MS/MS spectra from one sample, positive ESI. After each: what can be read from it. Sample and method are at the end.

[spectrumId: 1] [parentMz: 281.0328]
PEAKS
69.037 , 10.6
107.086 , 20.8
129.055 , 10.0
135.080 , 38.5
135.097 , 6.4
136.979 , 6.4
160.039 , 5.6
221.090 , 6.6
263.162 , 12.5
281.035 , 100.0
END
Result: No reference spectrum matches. No confident formula. Elutes at 0.5 min.

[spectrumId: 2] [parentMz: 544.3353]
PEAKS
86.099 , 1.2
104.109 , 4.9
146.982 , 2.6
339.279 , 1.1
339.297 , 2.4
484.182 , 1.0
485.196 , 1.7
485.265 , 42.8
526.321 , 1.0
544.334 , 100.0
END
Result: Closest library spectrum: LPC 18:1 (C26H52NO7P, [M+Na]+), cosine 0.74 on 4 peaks; too weak to name it. Candidate ion formulas, none certain: C28H47N3NaO6+ 0.09. Precursor loses C3H9N to 485.265. Elutes at 2.0 min.

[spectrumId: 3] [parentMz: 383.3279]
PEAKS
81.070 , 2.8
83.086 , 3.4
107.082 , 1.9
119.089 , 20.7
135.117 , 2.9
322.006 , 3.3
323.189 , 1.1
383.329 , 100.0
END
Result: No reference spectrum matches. No confident formula. Low-mass fragments fit 135.117 C10H15+, 83.086 C6H11+. Elutes at 2.2 min.

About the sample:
Sample origin: Homo sapiens
Study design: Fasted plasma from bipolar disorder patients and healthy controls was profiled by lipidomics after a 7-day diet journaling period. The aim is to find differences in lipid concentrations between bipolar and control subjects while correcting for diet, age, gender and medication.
Material: fasted plasma
Clinical group: bipolar disorder (type I)
Method: positive mode QTOF
Study: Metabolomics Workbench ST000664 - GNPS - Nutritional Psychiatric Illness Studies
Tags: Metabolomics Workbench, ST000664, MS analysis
